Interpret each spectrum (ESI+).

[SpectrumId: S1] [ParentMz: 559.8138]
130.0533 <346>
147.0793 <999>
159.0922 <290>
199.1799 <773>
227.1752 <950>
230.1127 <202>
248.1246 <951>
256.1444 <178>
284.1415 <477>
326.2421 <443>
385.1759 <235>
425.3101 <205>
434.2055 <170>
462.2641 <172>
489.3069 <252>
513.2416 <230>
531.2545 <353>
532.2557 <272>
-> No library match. No formula scored well. By mass alone: 159.0922 C10H11N2+. RT = 272 s

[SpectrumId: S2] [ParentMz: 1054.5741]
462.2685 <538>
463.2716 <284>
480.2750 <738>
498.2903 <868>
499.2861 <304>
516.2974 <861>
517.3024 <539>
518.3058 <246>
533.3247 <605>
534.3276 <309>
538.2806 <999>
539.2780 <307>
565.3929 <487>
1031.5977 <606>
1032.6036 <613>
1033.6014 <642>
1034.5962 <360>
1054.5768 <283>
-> Best ion formula, uncertain: C52H90N2NaO14S2+. The selected precursor is its M+1 isotope peak. RT = 281 s

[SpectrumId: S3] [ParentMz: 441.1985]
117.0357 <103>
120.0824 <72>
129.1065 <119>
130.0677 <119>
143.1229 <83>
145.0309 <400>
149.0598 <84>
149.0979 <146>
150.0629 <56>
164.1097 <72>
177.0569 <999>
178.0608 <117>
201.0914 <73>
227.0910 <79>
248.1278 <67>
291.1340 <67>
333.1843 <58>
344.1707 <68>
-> [M+H]+ of C24H28N2O6; a weak lead is Diferuloyl putrescine, COc1cc(C=CC(=O)NCCCCNC(=O)C=Cc2ccc(O)c(OC)c2)ccc1O or something close to it. RT = 264 s

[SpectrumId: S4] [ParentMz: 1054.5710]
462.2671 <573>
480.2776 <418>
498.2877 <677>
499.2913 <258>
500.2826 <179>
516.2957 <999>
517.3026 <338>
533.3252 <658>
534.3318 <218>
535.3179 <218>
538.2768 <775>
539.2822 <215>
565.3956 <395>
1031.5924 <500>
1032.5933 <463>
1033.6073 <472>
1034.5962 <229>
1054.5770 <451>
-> Best ion formula, uncertain: C52H90N2NaO14S2+. The selected precursor is its M+1 isotope peak. RT = 282 s

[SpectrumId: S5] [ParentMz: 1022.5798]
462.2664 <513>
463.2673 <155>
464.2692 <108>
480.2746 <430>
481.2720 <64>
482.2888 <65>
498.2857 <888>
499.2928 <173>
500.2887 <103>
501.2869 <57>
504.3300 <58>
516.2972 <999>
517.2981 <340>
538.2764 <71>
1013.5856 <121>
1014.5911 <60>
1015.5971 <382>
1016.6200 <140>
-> Best ion formula, uncertain: C52H90N2NaO12S2+. The selected precursor is its M+1 isotope peak. Estimated probability 0.71. RT = 283 s

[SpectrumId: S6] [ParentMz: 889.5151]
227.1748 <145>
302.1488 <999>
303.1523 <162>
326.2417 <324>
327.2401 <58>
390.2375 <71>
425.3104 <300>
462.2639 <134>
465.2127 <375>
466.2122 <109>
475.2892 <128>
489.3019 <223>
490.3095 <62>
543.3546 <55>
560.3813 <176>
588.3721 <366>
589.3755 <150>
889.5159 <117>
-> [M+H]+ of C47H68N8O9; a weak lead is CC(C)CC(N)C(=O)NC(CC(C)C)C(=O)NC(C(=O)NC(C(=O)NC(Cc1ccc(O)cc1)C(=O)N1CCCC1C(=O)NC(Cc1c[nH]c2ccccc12)C(=O)O)C(C)C)C(C)C or something close to it. Likely class: Polypeptides. Estimated probability 0.65. RT = 286 s.
Chance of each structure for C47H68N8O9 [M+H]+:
CC(C)CC(N)C(=O)NC(CC(C)C)C(=O)NC(C(=O)NC(C(=O)NC(Cc1ccc(O)cc1)C(=O)N1CCCC1C(=O)NC(Cc1c[nH]c2ccccc12)C(=O)O)C(C)C)C(C)C: 0.65
none of these: 0.35
Annotated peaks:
889.5159 = precursor
466.2122 = C29H28N3O3+
327.2401 = C16H31N4O3+
326.2417 = C15H30N6O2+•
227.1748 = C12H23N2O2+

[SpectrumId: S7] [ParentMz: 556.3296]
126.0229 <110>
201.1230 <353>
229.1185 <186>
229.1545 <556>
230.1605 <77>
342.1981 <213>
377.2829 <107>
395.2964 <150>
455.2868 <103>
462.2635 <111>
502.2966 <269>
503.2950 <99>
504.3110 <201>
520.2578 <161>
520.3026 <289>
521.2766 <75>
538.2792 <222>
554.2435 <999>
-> Best ion formula, uncertain: C29H50NO7S+. This scan alone may not settle the call. Some main peaks are unassigned, so the spectrum may be mixed. RT = 293 s

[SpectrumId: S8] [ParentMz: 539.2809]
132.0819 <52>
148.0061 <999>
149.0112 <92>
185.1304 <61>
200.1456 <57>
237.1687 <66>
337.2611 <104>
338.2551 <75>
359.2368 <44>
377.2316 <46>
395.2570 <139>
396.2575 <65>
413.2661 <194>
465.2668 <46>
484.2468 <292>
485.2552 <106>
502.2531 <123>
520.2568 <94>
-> Likely Taurocholic acid, CC(CCC(=O)NCCS(=O)(=O)O)C1CCC2C3C(O)CC4CC(O)CCC4(C)C3CC(O)C12C or a close isomer (C26H45NO7S, [M+Na]+). Likely class: Steroids and steroid derivatives. The selected precursor is its M+1 isotope peak. Estimated probability 0.87. RT = 274 s

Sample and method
Sample origin: Mus musculus
Mass spectrometer: maXis 4G
Study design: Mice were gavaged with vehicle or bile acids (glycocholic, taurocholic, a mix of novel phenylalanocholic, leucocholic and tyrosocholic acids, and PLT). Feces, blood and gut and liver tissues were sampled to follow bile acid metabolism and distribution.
Treatment: taurocholic acid gavage
Material: jejunum
Extract: methanol-water (7:3)
Title: Bile acids gavage experiment
